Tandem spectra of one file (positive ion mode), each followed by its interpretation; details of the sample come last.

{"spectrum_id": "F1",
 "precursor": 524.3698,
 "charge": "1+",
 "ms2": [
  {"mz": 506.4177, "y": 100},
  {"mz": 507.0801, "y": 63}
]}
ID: Best ion formula, uncertain: C26H55NO7P+. A better scan would help confirm this. Much of the strong signal is not assigned to this ion. It comes off at 12.8 min.

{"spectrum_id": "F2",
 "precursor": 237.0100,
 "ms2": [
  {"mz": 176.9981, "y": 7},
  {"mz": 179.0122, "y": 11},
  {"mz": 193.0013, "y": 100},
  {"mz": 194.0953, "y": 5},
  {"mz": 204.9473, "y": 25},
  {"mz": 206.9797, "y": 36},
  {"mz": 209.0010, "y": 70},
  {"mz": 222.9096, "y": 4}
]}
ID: Reads as inorganic or metal-containing ion. A better scan would help confirm this. Confidence 0.74. It comes off at 12.7 min.

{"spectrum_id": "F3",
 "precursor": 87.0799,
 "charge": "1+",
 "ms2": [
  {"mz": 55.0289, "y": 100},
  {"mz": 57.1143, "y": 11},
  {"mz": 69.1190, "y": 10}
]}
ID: Composition C5H11O+; not identified further. A better scan would help confirm this. Much of the strong signal is not assigned to this ion. It comes off at 13.2 min.

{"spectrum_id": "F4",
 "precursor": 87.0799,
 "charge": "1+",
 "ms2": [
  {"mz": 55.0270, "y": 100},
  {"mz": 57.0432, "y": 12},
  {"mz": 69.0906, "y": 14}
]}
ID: Composition C5H11O+; not identified further. A better scan would help confirm this. Much of the strong signal is not assigned to this ion. It comes off at 13.3 min.

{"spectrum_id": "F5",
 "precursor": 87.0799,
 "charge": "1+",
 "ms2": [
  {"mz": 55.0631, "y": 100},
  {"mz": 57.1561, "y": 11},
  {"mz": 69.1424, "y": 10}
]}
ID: Best ion formula, uncertain: C5H11O+. A better scan would help confirm this. Much of the strong signal is not assigned to this ion. It comes off at 13.2 min.

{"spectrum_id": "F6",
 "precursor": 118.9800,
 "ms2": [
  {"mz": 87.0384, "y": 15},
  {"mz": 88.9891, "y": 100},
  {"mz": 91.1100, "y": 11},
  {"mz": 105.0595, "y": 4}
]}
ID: Reads as inorganic or metal-containing ion. A better scan would help confirm this. Confidence 0.78. It comes off at 13.4 min.

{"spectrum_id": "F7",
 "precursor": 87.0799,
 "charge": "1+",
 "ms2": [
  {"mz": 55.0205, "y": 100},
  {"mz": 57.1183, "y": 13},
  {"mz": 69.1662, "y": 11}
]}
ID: Best ion formula, uncertain: C5H11O+. A better scan would help confirm this. Much of the strong signal is not assigned to this ion. It comes off at 12.1 min.

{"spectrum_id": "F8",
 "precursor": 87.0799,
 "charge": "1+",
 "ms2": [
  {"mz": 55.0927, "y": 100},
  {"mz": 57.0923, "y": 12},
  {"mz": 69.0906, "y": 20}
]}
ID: Best ion formula, uncertain: C5H11O+. A better scan would help confirm this. Much of the strong signal is not assigned to this ion. It comes off at 13.5 min.

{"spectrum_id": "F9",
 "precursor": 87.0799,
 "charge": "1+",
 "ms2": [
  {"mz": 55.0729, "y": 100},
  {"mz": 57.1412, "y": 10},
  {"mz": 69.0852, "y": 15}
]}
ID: Best ion formula, uncertain: C5H11O+. A better scan would help confirm this. Much of the strong signal is not assigned to this ion. It comes off at 13.4 min.

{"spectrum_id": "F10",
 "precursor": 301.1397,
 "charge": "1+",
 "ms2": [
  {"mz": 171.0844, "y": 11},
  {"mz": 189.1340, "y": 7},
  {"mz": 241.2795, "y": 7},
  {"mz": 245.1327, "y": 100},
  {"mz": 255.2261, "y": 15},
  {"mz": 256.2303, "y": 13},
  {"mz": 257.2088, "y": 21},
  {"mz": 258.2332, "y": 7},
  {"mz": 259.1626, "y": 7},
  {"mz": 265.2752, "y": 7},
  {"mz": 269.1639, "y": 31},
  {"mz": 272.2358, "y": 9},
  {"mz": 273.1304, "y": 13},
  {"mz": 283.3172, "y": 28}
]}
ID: Best ion formula, uncertain: C16H22NaO4+. This ion alone may not settle the call. Much of the strong signal is not assigned to this ion. It comes off at 12.0 min.

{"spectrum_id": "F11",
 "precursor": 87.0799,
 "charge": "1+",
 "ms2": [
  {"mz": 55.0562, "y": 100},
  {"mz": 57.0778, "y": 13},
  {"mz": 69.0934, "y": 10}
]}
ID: Best ion formula, uncertain: C5H11O+. A better scan would help confirm this. Much of the strong signal is not assigned to this ion. It comes off at 12.4 min.

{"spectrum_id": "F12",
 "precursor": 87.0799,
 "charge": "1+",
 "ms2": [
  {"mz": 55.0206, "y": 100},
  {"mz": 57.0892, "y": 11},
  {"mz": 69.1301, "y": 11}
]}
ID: Best ion formula, uncertain: C5H11O+. A better scan would help confirm this. Much of the strong signal is not assigned to this ion. It comes off at 12.1 min.

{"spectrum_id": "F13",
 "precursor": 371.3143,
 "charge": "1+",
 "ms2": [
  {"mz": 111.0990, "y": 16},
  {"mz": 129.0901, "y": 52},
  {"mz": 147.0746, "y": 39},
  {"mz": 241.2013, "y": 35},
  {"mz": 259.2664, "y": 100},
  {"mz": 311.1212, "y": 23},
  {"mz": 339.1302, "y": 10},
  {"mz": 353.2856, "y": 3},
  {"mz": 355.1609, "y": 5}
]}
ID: Best ion formula, uncertain: C22H43O4+. A better scan would help confirm this. Much of the strong signal is not assigned to this ion. It comes off at 11.8 min.

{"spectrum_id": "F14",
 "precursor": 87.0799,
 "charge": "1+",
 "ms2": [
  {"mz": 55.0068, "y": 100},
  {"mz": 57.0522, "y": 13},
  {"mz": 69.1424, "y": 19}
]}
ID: Best ion formula, uncertain: C5H11O+. A better scan would help confirm this. Much of the strong signal is not assigned to this ion. It comes off at 13.4 min.

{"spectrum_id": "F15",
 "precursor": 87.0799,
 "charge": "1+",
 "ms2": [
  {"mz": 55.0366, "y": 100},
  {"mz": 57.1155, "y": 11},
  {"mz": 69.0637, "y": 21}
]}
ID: Composition C5H11O+; not identified further. A better scan would help confirm this. Much of the strong signal is not assigned to this ion. It comes off at 13.4 min.

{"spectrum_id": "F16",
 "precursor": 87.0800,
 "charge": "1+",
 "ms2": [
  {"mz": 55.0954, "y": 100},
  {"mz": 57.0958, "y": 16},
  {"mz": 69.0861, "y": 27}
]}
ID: Best ion formula, uncertain: C5H11O+. A better scan would help confirm this. Much of the strong signal is not assigned to this ion. It comes off at 11.8 min.

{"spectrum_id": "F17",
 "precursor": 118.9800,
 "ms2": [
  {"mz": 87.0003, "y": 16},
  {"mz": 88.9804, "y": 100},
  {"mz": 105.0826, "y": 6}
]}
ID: Reads as inorganic or metal-containing ion. A better scan would help confirm this. Confidence 0.78. It comes off at 12.8 min.

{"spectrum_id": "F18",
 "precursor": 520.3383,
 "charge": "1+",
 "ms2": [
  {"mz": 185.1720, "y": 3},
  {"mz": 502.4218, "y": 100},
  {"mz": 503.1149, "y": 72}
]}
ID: Best ion formula, uncertain: C26H51NO7P+. A better scan would help confirm this. Much of the strong signal is not assigned to this ion. It comes off at 12.2 min.

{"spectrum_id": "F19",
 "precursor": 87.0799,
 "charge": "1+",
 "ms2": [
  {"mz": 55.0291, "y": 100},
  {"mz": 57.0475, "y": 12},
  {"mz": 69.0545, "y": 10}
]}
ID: Composition C5H11O+; not identified further. A better scan would help confirm this. Much of the strong signal is not assigned to this ion. It comes off at 12.2 min.

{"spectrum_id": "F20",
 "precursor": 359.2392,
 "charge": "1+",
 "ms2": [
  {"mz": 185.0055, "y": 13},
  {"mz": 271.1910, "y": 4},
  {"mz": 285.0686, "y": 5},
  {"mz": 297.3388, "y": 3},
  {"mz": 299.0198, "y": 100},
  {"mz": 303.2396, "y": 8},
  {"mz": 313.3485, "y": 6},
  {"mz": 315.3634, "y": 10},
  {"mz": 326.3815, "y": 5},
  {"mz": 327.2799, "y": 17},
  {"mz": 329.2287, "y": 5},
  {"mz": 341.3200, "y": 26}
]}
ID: Reads as siloxane background ion. A better scan would help confirm this. Confidence 0.93. It comes off at 11.8 min.

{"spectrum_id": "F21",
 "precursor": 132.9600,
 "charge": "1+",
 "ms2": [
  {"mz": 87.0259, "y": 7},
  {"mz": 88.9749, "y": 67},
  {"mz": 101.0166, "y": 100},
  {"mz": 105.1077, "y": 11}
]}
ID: Reads as inorganic or metal-containing ion. A better scan would help confirm this. Confidence 0.78. It comes off at 13.4 min.

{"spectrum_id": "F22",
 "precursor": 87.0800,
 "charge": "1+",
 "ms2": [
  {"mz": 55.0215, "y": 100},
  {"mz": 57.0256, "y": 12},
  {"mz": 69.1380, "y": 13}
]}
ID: Best ion formula, uncertain: C5H11O+. A better scan would help confirm this. Much of the strong signal is not assigned to this ion. It comes off at 13.3 min.

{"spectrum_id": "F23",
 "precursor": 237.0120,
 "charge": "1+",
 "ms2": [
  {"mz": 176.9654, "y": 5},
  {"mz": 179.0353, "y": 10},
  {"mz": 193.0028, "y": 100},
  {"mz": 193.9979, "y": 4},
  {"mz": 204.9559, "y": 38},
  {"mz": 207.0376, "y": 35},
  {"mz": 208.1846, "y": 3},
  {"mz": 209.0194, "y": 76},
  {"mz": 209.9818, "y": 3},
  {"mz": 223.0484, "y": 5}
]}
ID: Reads as inorganic or metal-containing ion. A better scan would help confirm this. Confidence 0.78. It comes off at 13.1 min.

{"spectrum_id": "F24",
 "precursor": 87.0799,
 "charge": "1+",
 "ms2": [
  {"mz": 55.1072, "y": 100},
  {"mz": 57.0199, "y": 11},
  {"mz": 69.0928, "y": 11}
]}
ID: Best ion formula, uncertain: C5H11O+. A better scan would help confirm this. Much of the strong signal is not assigned to this ion. It comes off at 13.1 min.

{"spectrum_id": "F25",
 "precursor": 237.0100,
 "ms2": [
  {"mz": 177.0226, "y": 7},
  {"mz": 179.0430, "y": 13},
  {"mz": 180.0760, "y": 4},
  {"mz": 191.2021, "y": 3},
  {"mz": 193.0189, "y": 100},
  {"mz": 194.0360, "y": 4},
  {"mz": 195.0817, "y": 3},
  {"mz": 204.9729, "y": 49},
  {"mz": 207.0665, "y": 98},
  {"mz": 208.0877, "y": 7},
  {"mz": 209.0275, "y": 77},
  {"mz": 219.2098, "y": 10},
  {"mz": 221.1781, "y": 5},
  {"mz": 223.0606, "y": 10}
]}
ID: Reads as inorganic or metal-containing ion. A better scan would help confirm this. Confidence 0.71. It comes off at 12.0 min.

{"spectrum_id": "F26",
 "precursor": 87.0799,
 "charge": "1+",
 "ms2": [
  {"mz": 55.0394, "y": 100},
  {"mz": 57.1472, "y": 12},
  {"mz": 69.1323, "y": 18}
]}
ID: Best ion formula, uncertain: C5H11O+. A better scan would help confirm this. Much of the strong signal is not assigned to this ion. It comes off at 13.4 min.

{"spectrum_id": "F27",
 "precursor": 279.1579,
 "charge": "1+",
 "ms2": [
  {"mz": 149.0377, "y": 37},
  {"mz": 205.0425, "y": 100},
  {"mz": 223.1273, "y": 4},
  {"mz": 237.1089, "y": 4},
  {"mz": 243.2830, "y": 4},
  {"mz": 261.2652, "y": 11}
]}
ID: Best ion formula, uncertain: C16H23O4+. A better scan would help confirm this. Much of the strong signal is not assigned to this ion. It comes off at 12.0 min.

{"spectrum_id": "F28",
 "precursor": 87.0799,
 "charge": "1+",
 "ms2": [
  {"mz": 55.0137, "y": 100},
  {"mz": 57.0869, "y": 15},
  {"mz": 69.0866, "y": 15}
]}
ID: Best ion formula, uncertain: C5H11O+. A better scan would help confirm this. Much of the strong signal is not assigned to this ion. It comes off at 13.2 min.

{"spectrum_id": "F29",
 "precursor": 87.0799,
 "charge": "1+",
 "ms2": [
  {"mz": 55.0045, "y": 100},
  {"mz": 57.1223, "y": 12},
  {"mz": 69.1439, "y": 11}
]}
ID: Best ion formula, uncertain: C5H11O+. A better scan would help confirm this. Much of the strong signal is not assigned to this ion. It comes off at 12.4 min.

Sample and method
Species: Homo sapiens
MS platform: LTQ Orbitrap Velos (Thermo Scientific)
Study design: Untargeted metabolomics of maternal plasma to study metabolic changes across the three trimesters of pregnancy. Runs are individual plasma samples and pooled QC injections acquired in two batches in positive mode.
Sample: material: maternal plasma
Study: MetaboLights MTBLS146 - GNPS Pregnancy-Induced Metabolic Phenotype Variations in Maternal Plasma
